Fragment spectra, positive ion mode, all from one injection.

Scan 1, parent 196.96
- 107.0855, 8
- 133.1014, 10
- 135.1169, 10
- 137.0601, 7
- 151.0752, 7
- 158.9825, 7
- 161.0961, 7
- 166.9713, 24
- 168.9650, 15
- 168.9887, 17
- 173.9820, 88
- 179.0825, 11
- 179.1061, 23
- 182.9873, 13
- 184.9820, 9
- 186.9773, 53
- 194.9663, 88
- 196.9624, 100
No formula scored well. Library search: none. RT = 158 s

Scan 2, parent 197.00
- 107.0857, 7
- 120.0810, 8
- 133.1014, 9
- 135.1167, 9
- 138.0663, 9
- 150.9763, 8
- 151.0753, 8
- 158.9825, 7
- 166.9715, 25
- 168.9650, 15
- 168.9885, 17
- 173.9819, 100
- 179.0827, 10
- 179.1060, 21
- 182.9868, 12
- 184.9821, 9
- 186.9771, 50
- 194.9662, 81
Likely inorganic or metal-containing ion. A better scan would help confirm this. Estimated probability 0.78. RT = 159 s

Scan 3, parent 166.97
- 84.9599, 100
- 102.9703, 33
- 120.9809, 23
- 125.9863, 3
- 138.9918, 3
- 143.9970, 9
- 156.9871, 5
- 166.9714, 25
Likely inorganic or metal-containing ion. Estimated probability 0.80. RT = 160 s

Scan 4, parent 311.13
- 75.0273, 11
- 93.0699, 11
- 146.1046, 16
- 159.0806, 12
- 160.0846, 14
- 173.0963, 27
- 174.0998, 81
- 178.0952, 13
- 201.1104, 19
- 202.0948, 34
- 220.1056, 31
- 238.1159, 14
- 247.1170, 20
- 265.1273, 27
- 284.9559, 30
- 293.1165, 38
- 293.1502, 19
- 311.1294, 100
Small ions: 93.0699 C7H9+. No formula scored well. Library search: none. RT = 166 s

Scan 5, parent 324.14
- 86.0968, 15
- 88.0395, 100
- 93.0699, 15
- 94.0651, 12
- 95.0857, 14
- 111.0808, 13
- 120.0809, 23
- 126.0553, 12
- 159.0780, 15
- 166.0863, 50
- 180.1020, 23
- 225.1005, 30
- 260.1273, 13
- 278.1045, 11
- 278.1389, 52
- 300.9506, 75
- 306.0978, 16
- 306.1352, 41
Small ions: 126.0553 C6H8NO2+, 120.0809 C8H10N+, 111.0808 C7H11O+, 95.0857 C7H11+, 94.0651 C6H8N+, 93.0699 C7H9+, 88.0395 C3H6NO2+, 86.0968 C5H12N+. No formula scored well. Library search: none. RT = 175 s

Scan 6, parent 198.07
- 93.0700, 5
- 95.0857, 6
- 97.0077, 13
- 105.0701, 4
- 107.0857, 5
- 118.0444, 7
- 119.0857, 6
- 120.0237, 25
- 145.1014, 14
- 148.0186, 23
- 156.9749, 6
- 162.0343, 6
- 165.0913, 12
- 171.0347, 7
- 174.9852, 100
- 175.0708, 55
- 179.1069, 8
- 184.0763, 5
Small ions: 119.0857 C9H11+, 95.0857 C7H11+, 93.0700 C7H9+. No formula scored well. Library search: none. RT = 199 s

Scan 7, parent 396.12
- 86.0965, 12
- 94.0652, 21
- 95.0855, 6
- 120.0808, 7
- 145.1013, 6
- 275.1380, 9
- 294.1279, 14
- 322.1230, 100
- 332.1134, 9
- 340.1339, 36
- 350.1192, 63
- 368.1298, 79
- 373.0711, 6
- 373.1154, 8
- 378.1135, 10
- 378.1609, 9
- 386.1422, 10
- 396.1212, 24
Small ions: 145.1013 C11H13+, 120.0808 C8H10N+, 95.0855 C7H11+, 94.0652 C6H8N+, 86.0965 C5H12N+. No formula scored well. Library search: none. RT = 206 s

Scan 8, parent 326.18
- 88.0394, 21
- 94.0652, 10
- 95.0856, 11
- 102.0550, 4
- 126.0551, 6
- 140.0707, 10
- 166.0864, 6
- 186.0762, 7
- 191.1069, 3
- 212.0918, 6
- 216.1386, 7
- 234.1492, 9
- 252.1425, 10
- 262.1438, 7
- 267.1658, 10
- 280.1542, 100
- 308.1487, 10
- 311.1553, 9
Small ions: 140.0707 C7H10NO2+, 126.0551 C6H8NO2+, 95.0856 C7H11+, 94.0652 C6H8N+, 88.0394 C3H6NO2+. No formula scored well. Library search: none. RT = 208 s

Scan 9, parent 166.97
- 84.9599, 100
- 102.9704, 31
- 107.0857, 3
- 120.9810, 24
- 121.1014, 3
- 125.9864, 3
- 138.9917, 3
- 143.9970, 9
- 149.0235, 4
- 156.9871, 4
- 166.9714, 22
Likely inorganic or metal-containing ion. Estimated probability 0.80. RT = 208 s

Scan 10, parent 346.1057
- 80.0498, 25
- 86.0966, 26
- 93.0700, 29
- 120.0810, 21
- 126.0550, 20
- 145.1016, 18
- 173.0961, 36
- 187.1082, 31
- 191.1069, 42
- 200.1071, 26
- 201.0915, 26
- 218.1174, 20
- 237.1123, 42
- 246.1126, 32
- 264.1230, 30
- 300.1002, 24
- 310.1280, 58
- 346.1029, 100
Small ions: 145.1016 C11H13+, 126.0550 C6H8NO2+, 120.0810 C8H10N+, 93.0700 C7H9+, 86.0966 C5H12N+, 80.0498 C5H6N+. No formula scored well. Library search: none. RT = 210 s

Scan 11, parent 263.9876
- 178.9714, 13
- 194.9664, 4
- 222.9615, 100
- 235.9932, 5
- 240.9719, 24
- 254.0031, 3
Likely inorganic or metal-containing ion. Estimated probability 0.80. RT = 223 s

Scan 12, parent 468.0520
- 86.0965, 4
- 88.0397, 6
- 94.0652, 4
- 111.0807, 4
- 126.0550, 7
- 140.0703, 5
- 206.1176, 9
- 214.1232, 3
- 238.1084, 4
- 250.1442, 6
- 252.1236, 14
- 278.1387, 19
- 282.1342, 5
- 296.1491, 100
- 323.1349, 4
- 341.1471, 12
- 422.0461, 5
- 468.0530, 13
Small ions: 126.0550 C6H8NO2+, 88.0397 C3H6NO2+. No formula scored well. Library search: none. RT = 225 s

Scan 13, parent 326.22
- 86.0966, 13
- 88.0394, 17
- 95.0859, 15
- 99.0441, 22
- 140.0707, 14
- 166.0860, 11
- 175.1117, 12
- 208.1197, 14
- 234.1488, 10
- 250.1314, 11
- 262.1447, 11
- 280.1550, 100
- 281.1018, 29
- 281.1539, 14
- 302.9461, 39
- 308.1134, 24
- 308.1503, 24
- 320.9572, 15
Small ions: 99.0441 C5H7O2+, 95.0859 C7H11+, 88.0394 C3H6NO2+, 86.0966 C5H12N+. No formula scored well. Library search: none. RT = 227 s

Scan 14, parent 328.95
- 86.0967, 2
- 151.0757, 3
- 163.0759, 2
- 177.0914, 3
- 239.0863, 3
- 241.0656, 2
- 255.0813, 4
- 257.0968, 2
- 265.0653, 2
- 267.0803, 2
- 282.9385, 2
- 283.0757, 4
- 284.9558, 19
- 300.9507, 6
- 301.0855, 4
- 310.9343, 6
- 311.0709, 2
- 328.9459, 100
Likely inorganic or metal-containing ion. A better scan would help confirm this. Estimated probability 0.78. RT = 228 s

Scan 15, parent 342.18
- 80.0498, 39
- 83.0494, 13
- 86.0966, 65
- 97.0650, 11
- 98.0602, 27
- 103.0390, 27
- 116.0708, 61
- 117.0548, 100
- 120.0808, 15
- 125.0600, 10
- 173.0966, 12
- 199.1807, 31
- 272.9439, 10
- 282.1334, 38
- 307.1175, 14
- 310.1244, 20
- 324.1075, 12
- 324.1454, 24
Small ions: 125.0600 C7H9O2+, 120.0808 C8H10N+, 117.0548 C5H9O3+, 116.0708 C5H10NO2+, 103.0390 C4H7O3+, 98.0602 C5H8NO+, 97.0650 C6H9O+, 86.0966 C5H12N+, 83.0494 C5H7O+, 80.0498 C5H6N+. No formula scored well. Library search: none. RT = 231 s

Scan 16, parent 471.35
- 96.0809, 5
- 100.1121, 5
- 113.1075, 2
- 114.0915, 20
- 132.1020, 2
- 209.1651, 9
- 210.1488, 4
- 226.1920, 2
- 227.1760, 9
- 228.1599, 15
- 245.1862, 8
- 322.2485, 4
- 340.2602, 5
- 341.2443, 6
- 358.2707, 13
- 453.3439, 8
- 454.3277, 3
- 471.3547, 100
Small ions: 132.1020 C6H14NO2+, 114.0915 C6H12NO+, 113.1075 C6H13N2+, 100.1121 C6H14N+, 96.0809 C6H10N+. No formula scored well. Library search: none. RT = 233 s

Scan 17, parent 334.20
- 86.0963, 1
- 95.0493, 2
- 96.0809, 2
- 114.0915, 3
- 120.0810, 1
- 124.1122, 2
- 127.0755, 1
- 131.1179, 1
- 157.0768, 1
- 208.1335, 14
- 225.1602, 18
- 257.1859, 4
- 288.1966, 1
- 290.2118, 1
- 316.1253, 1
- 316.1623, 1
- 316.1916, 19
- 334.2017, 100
Small ions: 131.1179 C6H15N2O+, 127.0755 C7H11O2+, 124.1122 C8H14N+, 114.0915 C6H12NO+, 96.0809 C6H10N+, 95.0493 C6H7O+, 86.0963 C5H12N+. No formula scored well. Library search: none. RT = 241 s

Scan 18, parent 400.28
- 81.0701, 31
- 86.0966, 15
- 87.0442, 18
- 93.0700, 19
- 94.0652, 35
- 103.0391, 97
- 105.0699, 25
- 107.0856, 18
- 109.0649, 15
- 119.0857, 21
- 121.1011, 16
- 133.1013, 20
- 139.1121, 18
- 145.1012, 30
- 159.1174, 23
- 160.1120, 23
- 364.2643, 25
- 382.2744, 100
Small ions: 160.1120 C11H14N+, 159.1174 C12H15+, 145.1012 C11H13+, 139.1121 C9H15O+, 133.1013 C10H13+, 121.1011 C9H13+, 119.0857 C9H11+, 109.0649 C7H9O+, 107.0856 C8H11+, 105.0699 C8H9+, 103.0391 C4H7O3+, 94.0652 C6H8N+, 93.0700 C7H9+, 87.0442 C4H7O2+, 86.0966 C5H12N+, 81.0701 C6H9+. No formula scored well. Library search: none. RT = 247 s

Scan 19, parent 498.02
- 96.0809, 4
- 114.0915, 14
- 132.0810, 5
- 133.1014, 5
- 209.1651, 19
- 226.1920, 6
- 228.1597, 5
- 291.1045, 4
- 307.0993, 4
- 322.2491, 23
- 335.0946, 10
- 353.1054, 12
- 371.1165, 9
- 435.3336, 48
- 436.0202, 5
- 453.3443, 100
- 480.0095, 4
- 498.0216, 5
Small ions: 132.0810 C9H10N+, 114.0915 C6H12NO+. No formula scored well. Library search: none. RT = 260 s

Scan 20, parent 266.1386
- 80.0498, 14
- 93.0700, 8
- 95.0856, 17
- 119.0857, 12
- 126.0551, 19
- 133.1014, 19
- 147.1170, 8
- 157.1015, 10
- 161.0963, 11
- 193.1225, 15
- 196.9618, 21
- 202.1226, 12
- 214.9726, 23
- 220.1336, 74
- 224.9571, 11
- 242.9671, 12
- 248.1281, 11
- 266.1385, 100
Small ions: 157.1015 C12H13+, 147.1170 C11H15+, 133.1014 C10H13+, 126.0551 C6H8NO2+, 119.0857 C9H11+, 95.0856 C7H11+, 93.0700 C7H9+, 80.0498 C5H6N+. No formula scored well. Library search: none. RT = 272 s

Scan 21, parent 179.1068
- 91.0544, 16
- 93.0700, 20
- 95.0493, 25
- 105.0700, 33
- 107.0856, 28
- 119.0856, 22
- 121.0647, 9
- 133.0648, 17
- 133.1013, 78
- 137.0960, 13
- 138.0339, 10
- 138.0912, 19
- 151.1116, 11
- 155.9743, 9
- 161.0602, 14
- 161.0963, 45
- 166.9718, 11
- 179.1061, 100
Small ions: 151.1116 C10H15O+, 138.0912 C8H12NO+, 137.0960 C9H13O+, 133.1013 C10H13+, 121.0647 C8H9O+, 119.0856 C9H11+, 107.0856 C8H11+, 105.0700 C8H9+, 95.0493 C6H7O+, 93.0700 C7H9+, 91.0544 C7H7+. No formula scored well. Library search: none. RT = 272 s

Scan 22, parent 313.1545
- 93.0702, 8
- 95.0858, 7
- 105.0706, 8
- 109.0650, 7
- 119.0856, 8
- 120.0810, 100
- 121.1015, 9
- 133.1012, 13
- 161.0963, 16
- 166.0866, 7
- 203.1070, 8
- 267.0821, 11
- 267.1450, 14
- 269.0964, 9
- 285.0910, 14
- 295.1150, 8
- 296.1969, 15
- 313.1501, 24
Small ions: 133.1012 C10H13+, 121.1015 C9H13+, 120.0810 C8H10N+, 119.0856 C9H11+, 109.0650 C7H9O+, 105.0706 C8H9+, 95.0858 C7H11+, 93.0702 C7H9+. No formula scored well. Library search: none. RT = 274 s

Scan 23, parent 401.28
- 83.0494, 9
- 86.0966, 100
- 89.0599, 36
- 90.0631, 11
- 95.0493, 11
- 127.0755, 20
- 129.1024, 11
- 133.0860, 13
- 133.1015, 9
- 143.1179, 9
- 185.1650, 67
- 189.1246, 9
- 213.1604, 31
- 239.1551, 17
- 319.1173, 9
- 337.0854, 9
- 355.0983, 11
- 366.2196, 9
Small ions: 143.1179 C7H15N2O+, 133.1015 C10H13+, 133.0860 C6H13O3+, 129.1024 C6H13N2O+, 127.0755 C7H11O2+, 95.0493 C6H7O+, 89.0599 C4H9O2+, 86.0966 C5H12N+, 83.0494 C5H7O+. No formula scored well. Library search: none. RT = 276 s

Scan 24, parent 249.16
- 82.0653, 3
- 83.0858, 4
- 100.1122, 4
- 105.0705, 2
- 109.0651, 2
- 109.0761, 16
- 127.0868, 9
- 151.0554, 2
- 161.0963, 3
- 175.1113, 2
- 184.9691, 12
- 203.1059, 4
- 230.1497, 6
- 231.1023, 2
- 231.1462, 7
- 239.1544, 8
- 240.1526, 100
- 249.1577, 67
Small ions: 127.0868 C6H11N2O+, 109.0761 C6H9N2+. No formula scored well. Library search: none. RT = 277 s

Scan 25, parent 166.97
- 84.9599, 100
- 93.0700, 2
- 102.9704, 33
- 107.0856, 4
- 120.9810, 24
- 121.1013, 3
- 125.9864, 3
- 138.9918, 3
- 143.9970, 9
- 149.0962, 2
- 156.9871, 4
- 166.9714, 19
Likely inorganic or metal-containing ion. Estimated probability 0.80. RT = 282 s

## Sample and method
Organism listed for the study: Pseudonitzschia
Instrument: Q-Exactive
Extract: unfiltered
Setting: coastal seawater site
Material: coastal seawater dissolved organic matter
Study: Pseudonitzschia Metabolomes
Keywords: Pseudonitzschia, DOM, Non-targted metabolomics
